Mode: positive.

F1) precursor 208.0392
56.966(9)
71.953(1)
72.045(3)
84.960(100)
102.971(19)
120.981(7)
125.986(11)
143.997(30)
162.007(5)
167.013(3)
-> Reads as inorganic or metal-containing ion. Confidence 0.80. It comes off at 13.5 min.

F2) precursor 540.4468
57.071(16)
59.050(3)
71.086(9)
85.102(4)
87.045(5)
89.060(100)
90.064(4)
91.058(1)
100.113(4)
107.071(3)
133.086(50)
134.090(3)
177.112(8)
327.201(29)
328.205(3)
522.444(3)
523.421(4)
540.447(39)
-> Tentatively CCCCCCCCCCCCCCOCCOCCOCCOCCOCCOCCOCCO or a related isomer (C28H58O8, [M+NH4]+). Likely class: Organooxygen compounds. Confidence 0.60. It comes off at 13.0 min.
Structure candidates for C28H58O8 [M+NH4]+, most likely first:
  CCCCCCCCCCCCCCOCCOCCOCCOCCOCCOCCOCCO (60%)
  something else (40%)
Assigned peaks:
  540.447 C28H62NO8+ precursor
  523.421 C28H59O8+ (loss of NH3)
  87.045 C4H7O2+
  85.102 C6H13+
  71.086 C5H11+
  57.071 C4H9+

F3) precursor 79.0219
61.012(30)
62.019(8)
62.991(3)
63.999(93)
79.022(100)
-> Best ion formula, uncertain: C2H7OS+. Confidence 0.90. It comes off at 13.7 min.
Structure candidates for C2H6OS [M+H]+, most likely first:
  Dimethyl sulfoxide, C[S+](C)[O-] (20%)
  2-Mercaptoethanol, OCCS (4%)
  something else (76%)
Assigned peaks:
  79.022 C2H7OS+ precursor
  61.012 C2H5S+ (loss of H2O)

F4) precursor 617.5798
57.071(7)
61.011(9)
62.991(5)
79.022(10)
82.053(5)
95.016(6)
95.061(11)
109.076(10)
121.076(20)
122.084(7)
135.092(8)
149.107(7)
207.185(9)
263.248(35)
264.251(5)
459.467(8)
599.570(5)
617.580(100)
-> Mass differences fit H2O to 599.570. Low-mass fragments fit 149.107 C9H13N2+, 135.092 C8H11N2+, 121.076 C7H9N2+, 109.076 C6H9N2+, 95.061 C5H7N2+. It comes off at 13.1 min.

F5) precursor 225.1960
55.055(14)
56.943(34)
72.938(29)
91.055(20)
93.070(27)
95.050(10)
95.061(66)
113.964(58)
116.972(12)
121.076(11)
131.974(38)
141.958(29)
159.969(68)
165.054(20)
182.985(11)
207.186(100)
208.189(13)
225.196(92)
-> C13H25N2O+; most likely C13H24N2O as [M+H]+. No structure assigned. It comes off at 13.7 min.

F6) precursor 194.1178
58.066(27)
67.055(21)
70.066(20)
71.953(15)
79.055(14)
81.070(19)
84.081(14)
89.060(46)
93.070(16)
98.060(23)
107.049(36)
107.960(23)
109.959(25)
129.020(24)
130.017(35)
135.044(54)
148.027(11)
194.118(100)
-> Best ion formula, uncertain: C11H16NO2+. Confidence 0.81. It comes off at 13.6 min.
Assigned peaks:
  194.118 C11H16NO2+ precursor
  135.044 C8H7O2+ (loss of C3H9N)
  107.049 C7H7O+ (loss of C4H9NO)
  98.060 C5H8NO+ (loss of C6H8O)
  93.070 C7H9+
  84.081 C5H10N+
  81.070 C6H9+
  79.055 C6H7+
  70.066 C4H8N+
  67.055 C5H7+
  58.066 C3H8N+

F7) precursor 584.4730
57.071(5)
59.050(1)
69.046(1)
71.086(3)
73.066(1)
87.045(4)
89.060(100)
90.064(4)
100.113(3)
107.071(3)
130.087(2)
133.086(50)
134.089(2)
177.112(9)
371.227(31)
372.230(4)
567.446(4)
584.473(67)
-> Tentatively CCCCCCCCCCCCCCOCCOCCOCCOCCOCCOCCOCCOCCO or a related isomer (C30H62O9, [M+NH4]+). Likely class: Organooxygen compounds. Confidence 0.59. It comes off at 13.0 min.
Structure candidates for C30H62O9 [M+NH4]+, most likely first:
  CCCCCCCCCCCCCCOCCOCCOCCOCCOCCOCCOCCOCCO (59%)
  something else (41%)
Assigned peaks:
  584.473 C30H66NO9+ precursor
  371.227 C16H35O9+
  177.112 C8H17O4+
  133.086 C6H13O3+
  89.060 C4H9O2+
  57.071 C4H9+

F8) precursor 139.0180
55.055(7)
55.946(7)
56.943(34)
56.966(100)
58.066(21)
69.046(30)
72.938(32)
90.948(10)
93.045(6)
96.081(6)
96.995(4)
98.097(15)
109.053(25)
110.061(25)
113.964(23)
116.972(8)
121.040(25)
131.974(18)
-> Unassigned. It comes off at 13.4 min.

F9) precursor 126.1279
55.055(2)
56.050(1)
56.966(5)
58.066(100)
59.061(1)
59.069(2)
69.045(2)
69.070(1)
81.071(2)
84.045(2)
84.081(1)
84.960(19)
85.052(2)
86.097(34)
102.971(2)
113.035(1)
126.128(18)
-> Best ion formula, uncertain: C8H16N+. Confidence 0.68. It comes off at 13.5 min.
Assigned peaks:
  126.128 C8H16N+ precursor
  86.097 C5H12N+ (loss of C3H4)
  58.066 C3H8N+ (loss of C5H8)

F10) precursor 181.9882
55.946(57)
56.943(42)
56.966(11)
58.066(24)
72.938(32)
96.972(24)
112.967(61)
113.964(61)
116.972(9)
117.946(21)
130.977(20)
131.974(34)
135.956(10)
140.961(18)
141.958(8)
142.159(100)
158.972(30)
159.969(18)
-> Reads as inorganic or metal-containing ion. Confidence 0.80. It comes off at 13.4 min.

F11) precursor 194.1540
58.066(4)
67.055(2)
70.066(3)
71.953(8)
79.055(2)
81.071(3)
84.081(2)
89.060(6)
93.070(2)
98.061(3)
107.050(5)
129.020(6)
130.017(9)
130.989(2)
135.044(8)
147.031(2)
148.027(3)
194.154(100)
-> Best ion formula, uncertain: C12H20NO+. The call may need more than this one scan. It comes off at 13.4 min.

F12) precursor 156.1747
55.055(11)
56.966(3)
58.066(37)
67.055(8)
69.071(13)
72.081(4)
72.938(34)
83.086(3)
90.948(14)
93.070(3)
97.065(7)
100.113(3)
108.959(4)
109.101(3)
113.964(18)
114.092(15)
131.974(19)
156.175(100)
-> The ion is C10H22N+. It comes off at 13.7 min.

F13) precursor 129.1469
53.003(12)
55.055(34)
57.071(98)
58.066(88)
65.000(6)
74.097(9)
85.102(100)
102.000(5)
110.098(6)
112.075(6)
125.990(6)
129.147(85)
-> No confident match or formula. It comes off at 13.2 min.

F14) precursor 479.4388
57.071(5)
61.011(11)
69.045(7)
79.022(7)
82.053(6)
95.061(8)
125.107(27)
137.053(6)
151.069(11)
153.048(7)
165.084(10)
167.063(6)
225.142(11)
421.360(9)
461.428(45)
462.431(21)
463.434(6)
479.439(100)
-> Low-mass fragments fit 125.107 C7H13N2+, 95.061 C5H7N2+. It comes off at 13.1 min.

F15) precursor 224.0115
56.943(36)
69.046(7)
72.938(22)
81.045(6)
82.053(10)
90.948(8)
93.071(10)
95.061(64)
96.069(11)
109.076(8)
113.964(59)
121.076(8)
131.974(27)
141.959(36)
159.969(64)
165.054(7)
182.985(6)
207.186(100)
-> Reads as iron adduct ion (FeC7H10N3O2+). Confidence 0.94. It comes off at 13.5 min.

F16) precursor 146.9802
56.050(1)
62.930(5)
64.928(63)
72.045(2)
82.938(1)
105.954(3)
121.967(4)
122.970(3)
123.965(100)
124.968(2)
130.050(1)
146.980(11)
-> Reads as inorganic or metal-containing ion. Confidence 0.80. It comes off at 13.4 min.

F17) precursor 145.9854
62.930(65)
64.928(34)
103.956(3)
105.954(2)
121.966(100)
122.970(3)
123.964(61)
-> Reads as inorganic or metal-containing ion. Confidence 0.80. It comes off at 13.5 min.

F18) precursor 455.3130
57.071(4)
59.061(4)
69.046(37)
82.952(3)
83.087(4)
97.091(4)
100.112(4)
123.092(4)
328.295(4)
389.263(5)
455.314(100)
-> The ion is C27H44NaO4+. This ion alone may not settle the call. It comes off at 13.2 min.

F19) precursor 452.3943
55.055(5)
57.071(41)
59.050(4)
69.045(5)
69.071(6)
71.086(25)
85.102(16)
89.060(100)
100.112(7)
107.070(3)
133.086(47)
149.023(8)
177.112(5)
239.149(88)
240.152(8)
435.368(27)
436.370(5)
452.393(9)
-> [M+NH4]+ of C24H50O6; probably CCCCCCCCCCCCCCOCCOCCOCCOCCOCCO or a near isomer. Confidence 0.72. It comes off at 13.0 min.
Structure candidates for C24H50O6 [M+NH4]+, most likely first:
  CCCCCCCCCCCCCCOCCOCCOCCOCCOCCO (72%)
  something else (28%)
Assigned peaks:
  452.393 C24H54NO6+ precursor
  435.368 C24H51O6+ (loss of NH3)
  239.149 C10H23O6+
  85.102 C6H13+
  71.086 C5H11+
  69.071 C5H9+
  59.050 C3H7O+
  57.071 C4H9+
  55.055 C4H7+

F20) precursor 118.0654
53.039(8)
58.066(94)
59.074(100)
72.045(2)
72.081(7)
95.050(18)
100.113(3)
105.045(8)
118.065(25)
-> The ion is C8H8N+. It comes off at 13.5 min.

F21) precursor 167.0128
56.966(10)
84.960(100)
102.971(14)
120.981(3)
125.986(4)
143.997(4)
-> Reads as inorganic or metal-containing ion. Confidence 0.80. It comes off at 13.4 min.

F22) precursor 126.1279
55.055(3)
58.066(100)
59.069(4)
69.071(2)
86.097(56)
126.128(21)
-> Best ion formula, uncertain: C8H16N+. Confidence 0.68. It comes off at 13.0 min.
Assigned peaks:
  126.128 C8H16N+ precursor
  86.097 C5H12N+ (loss of C3H4)
  58.066 C3H8N+ (loss of C5H8)

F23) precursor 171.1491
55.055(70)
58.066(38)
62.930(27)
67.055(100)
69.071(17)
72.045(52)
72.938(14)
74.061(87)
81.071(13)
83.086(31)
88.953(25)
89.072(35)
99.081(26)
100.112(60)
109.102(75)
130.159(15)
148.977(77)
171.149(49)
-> C9H19N2O+; most likely C9H18N2O as [M+H]+. No structure assigned. Confidence 0.82. It comes off at 13.5 min.
Assigned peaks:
  171.149 C9H19N2O+ precursor
  109.102 C8H13+ (loss of CH6N2O)
  100.112 C6H14N+ (loss of C3H5NO)
  99.081 C6H11O+ (loss of C3H8N2)
  89.072 C3H9N2O+ (loss of C6H10)
  83.086 C6H11+ (loss of C3H8N2O)
  81.071 C6H9+ (loss of C3H10N2O)
  74.061 C3H8NO+ (loss of C6H11N)
  72.045 C3H6NO+ (loss of C6H13N)
  69.071 C5H9+
  67.055 C5H7+
  58.066 C3H8N+
  55.055 C4H7+

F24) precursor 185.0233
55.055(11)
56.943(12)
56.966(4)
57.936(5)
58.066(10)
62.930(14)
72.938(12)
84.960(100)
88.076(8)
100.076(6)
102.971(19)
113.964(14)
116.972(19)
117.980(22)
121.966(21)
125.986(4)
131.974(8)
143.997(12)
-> Reads as inorganic or metal-containing ion. A better scan would help confirm this. Confidence 0.78. It comes off at 13.6 min.

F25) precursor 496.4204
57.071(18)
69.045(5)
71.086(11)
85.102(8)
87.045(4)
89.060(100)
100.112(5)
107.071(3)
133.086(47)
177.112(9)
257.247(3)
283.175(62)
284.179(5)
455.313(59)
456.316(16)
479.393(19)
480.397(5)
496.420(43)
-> Tentatively 3,6,9,12,15,18-Hexaoxadotriacontan-1-ol, CCCCCCCCCCCCCCOCCOCCOCCOCCOCCOCCO or a related isomer (C26H54O7, [M+NH4]+). Likely class: Organooxygen compounds. Confidence 0.55. It comes off at 13.0 min.
Structure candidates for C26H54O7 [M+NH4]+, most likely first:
  3,6,9,12,15,18-Hexaoxadotriacontan-1-ol, CCCCCCCCCCCCCCOCCOCCOCCOCCOCCOCCO (55%)
  something else (45%)
Assigned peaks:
  496.420 C26H58NO7+ precursor
  283.175 C12H27O7+
  85.102 C6H13+
  71.086 C5H11+
  57.071 C4H9+

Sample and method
Organism listed for the study: Water
Preparation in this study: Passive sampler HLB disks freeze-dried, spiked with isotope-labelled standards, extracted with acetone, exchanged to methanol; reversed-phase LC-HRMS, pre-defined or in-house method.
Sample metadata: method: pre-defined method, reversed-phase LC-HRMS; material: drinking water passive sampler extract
